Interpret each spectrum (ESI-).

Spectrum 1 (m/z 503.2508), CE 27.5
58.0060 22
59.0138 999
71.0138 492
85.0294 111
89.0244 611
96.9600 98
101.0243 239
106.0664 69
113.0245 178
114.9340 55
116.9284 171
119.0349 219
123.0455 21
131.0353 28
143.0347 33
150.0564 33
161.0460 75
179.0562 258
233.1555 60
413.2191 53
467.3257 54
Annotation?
Formula candidates: C24H39O11- (78% of fragment height). Assuming C24H39O11-: peaks explained: 413.2191 C21H33O8-, 233.1555 C15H21O2-, 179.0562 C6H11O6-, 161.0460 C6H9O5-, 119.0349 C4H7O4-, 113.0245 C5H5O3-, 101.0243 C4H5O3-, 89.0244 C3H5O3-, 85.0294 C4H5O2-, 71.0138 C3H3O2-, 59.0138 C2H3O2-.

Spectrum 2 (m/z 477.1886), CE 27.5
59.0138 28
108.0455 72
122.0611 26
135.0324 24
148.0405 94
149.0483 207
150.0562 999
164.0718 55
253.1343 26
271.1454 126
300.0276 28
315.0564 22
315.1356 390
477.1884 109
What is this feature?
Losses from the precursor: C6H10O5 to 315.1356. Fragments with one fitting formula: 108.0455 C6H6NO-. Formula candidates: C23H29N2O9- (97% of fragment height); C24H33N2O4S2- (100% of fragment height).

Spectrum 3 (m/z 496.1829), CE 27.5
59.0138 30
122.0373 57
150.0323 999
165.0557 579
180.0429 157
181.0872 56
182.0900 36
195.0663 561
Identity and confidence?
Formula candidates: C23H30NO11- (95% of fragment height). The first would be C23H31NO11 as [M-H]-. Assuming C23H30NO11-: fragments: 195.0663 C10H11O4-, 181.0872 C10H13O3-, 165.0557 C9H9O3-.

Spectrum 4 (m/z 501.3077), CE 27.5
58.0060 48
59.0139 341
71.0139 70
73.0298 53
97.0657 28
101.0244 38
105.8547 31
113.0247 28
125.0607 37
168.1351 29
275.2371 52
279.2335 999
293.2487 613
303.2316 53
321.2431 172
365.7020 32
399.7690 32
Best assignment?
Likely formula C24H42O7 ([M+CH3COO]-, ion C26H45O9-).
Peak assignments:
m/z 321.2431 C20H33O3- (C6H12O6 lost)
m/z 293.2487 C19H33O2-
m/z 279.2335 C18H31O2-
m/z 275.2371 C19H31O-
m/z 73.0298 C3H5O2-
m/z 71.0139 C3H3O2-
m/z 59.0139 C2H3O2-

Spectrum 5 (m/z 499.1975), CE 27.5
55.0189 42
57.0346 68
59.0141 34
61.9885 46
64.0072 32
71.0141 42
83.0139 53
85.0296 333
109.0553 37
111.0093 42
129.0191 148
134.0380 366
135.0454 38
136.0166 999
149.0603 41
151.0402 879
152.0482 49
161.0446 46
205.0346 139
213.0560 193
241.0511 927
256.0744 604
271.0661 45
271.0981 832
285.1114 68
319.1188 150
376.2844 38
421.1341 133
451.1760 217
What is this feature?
Ion formula probably C27H31O9-.
Peak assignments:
m/z 451.1760 C26H27O7- (CH4O2 lost)
m/z 319.1188 C17H19O6- (C10H12O3 lost)
m/z 271.0981 C16H15O4-
m/z 256.0744 C15H12O4-•
m/z 241.0511 C14H9O4-
m/z 213.0560 C13H9O3-
m/z 205.0346 C7H9O7-
m/z 151.0402 C8H7O3-
m/z 149.0603 C9H9O2-
m/z 136.0166 C7H4O3-•
m/z 134.0380 C8H6O2-•
m/z 129.0191 C5H5O4-
m/z 111.0093 C5H3O3-
m/z 85.0296 C4H5O2-
m/z 83.0139 C4H3O2-
m/z 71.0141 C3H3O2-
m/z 57.0346 C3H5O-
m/z 55.0189 C3H3O-

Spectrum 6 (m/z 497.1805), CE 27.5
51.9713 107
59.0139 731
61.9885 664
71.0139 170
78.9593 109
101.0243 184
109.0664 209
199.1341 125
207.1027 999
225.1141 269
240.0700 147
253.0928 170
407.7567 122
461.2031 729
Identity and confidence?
Losses from the precursor: HCl to 461.2031. Fragments with one fitting formula: 109.0664 C7H9O-, 101.0243 C4H5O3-, 71.0139 C3H3O2-, 59.0139 C2H3O2-.

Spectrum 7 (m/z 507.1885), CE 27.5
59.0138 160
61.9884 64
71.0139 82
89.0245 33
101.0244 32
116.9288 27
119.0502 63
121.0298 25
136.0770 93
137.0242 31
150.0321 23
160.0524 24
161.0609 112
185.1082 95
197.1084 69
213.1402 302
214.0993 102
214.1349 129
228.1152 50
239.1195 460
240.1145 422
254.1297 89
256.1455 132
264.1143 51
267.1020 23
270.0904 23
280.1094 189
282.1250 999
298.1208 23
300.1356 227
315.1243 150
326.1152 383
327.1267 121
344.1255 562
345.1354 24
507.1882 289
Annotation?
Likely formula C26H28N4O7 ([M-H]-, ion C26H27N4O7-).
Peak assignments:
m/z 507.1882 C26H27N4O7- (precursor)
m/z 344.1255 C17H18N3O5- (C9H9NO2 lost)
m/z 326.1152 C17H16N3O4- (C9H11NO3 lost)
m/z 300.1356 C16H18N3O3-
m/z 282.1250 C16H16N3O2-
m/z 280.1094 C16H14N3O2-
m/z 264.1143 C16H14N3O-
m/z 256.1455 C15H18N3O-
m/z 254.1297 C15H16N3O-
m/z 240.1145 C14H14N3O-
m/z 239.1195 C15H15N2O-
m/z 228.1152 C13H14N3O-
m/z 214.1349 C13H16N3-
m/z 214.0993 C12H12N3O-
m/z 213.1402 C14H17N2-
m/z 197.1084 C13H13N2-
m/z 185.1082 C12H13N2-
m/z 161.0609 C10H9O2-
m/z 136.0770 C8H10NO-
m/z 119.0502 C8H7O-
m/z 71.0139 C3H3O2-
m/z 59.0138 C2H3O2-

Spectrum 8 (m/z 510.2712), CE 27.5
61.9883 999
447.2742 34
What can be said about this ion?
Ion formula probably C26H40NO9-.

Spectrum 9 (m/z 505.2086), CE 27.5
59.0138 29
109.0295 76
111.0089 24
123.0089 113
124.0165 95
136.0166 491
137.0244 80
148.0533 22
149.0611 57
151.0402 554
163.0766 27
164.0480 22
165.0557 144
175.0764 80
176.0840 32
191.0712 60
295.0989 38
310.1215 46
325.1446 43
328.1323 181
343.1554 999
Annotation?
[M-H]- of C26H34O10; a weak lead is COc1cc(C2OC(c3ccc(OC4OC(CO)C(O)C(O)C4O)c(OC)c3)C(C)C2C)ccc1O or something close to it.
Peak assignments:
m/z 343.1554 C20H23O5- (C6H10O5 lost)
m/z 328.1323 C19H20O5-•
m/z 325.1446 C20H21O4- (C6H12O6 lost)
m/z 191.0712 C11H11O3-
m/z 175.0764 C11H11O2-
m/z 165.0557 C9H9O3-
m/z 151.0402 C8H7O3-
m/z 149.0611 C9H9O2-
m/z 137.0244 C7H5O3-
m/z 136.0166 C7H4O3-•
m/z 109.0295 C6H5O2-
Possible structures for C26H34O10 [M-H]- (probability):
COc1cc(C2OC(c3ccc(OC4OC(CO)C(O)C(O)C4O)c(OC)c3)C(C)C2C)ccc1O, p=0.13
not listed, p=0.87

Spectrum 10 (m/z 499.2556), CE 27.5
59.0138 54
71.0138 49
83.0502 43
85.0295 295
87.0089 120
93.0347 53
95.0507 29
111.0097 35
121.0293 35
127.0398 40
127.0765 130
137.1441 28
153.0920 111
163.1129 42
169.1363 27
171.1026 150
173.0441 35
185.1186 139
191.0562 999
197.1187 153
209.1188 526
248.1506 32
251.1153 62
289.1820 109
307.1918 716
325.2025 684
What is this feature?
Formula candidates: C25H39O10- (97% of fragment height); C26H35N4O6- (100% of fragment height). The first would be C25H40O10 as [M-H]-. Assuming C25H39O10-: fragments: 325.2025 C18H29O5-, 307.1918 C18H27O4-, 289.1820 C18H25O3-, 209.1188 C12H17O3-, 197.1187 C11H17O3-, 191.0562 C7H11O6-, 185.1186 C10H17O3-, 171.1026 C9H15O3-, 163.1129 C11H15O-, 153.0920 C9H13O2-, 127.0765 C7H11O2-, 127.0398 C6H7O3-, 93.0347 C6H5O-, 87.0089 C3H3O3-, 85.0295 C4H5O2-, 83.0502 C5H7O-, 71.0138 C3H3O2-, 59.0138 C2H3O2-.

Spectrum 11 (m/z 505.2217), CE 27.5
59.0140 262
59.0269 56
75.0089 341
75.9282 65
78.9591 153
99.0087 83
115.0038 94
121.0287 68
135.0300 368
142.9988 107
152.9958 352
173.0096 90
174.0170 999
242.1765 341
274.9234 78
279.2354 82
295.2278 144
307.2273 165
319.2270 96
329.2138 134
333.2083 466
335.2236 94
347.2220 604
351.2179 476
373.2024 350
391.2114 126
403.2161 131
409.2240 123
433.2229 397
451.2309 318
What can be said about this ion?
Fragments with one fitting formula: 173.0096 C6H5O6-, 142.9988 C5H3O5-, 115.0038 C4H3O4-, 99.0087 C4H3O3-, 75.0089 C2H3O3-, 59.0140 C2H3O2-.

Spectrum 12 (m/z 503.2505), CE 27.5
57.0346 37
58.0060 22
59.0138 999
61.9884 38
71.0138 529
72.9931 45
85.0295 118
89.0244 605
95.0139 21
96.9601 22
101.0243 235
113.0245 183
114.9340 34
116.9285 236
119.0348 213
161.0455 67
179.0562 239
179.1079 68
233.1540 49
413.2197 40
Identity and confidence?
Formula candidates: C24H39O11- (86% of fragment height); C25H35N4O7- (89% of fragment height). Assuming C24H39O11-: assigned ions: 413.2197 C21H33O8-, 233.1540 C15H21O2-, 179.1079 C11H15O2-, 179.0562 C6H11O6-, 161.0455 C6H9O5-, 119.0348 C4H7O4-, 113.0245 C5H5O3-, 101.0243 C4H5O3-, 89.0244 C3H5O3-, 85.0295 C4H5O2-, 72.9931 C2HO3-, 71.0138 C3H3O2-, 59.0138 C2H3O2-.

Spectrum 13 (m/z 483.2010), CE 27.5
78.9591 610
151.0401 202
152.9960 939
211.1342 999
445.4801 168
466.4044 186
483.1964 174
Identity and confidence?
Formula candidates: C20H36O11P- (79% of fragment height).

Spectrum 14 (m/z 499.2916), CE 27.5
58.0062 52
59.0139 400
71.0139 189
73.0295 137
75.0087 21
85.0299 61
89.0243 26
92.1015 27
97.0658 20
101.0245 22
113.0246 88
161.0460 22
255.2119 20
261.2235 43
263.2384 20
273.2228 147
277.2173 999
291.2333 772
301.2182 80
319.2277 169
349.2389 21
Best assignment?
Ion formula probably C26H43O9-.
Peak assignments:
m/z 319.2277 C20H31O3- (C6H12O6 lost)
m/z 301.2182 C20H29O2- (C6H14O7 lost)
m/z 291.2333 C19H31O2-
m/z 277.2173 C18H29O2-
m/z 273.2228 C19H29O-
m/z 261.2235 C18H29O-
m/z 113.0246 C5H5O3-
m/z 85.0299 C4H5O2-
m/z 73.0295 C3H5O2-
m/z 71.0139 C3H3O2-
m/z 59.0139 C2H3O2-

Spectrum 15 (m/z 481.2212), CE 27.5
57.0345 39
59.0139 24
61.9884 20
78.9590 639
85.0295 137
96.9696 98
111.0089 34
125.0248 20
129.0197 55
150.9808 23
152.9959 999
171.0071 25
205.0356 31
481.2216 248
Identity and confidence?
Formula candidates: C21H38O10P- (97% of fragment height). The first would be C21H39O10P as [M-H]-. Assuming C21H38O10P-: assigned ions: 152.9959 C3H6O5P-, 129.0197 C5H5O4-, 96.9696 H2O4P-, 85.0295 C4H5O2-, 78.9590 O3P-.

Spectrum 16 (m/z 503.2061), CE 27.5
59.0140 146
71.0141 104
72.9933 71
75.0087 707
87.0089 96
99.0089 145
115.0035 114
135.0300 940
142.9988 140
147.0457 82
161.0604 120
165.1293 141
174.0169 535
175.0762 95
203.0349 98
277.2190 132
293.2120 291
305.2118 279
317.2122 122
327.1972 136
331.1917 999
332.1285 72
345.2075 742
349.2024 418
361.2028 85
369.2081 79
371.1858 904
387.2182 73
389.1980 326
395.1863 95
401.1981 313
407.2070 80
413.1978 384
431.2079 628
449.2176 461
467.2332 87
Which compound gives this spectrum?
Fragments with one fitting formula: 165.1293 C11H17O-, 142.9988 C5H3O5-, 115.0035 C4H3O4-, 99.0089 C4H3O3-, 87.0089 C3H3O3-, 75.0087 C2H3O3-, 72.9933 C2HO3-, 71.0141 C3H3O2-, 59.0140 C2H3O2-. Formula candidates: C30H31O7- (92% of fragment height).

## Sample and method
Organism listed for the study: Cycas revoluta
Instrument: Q Exactive
Data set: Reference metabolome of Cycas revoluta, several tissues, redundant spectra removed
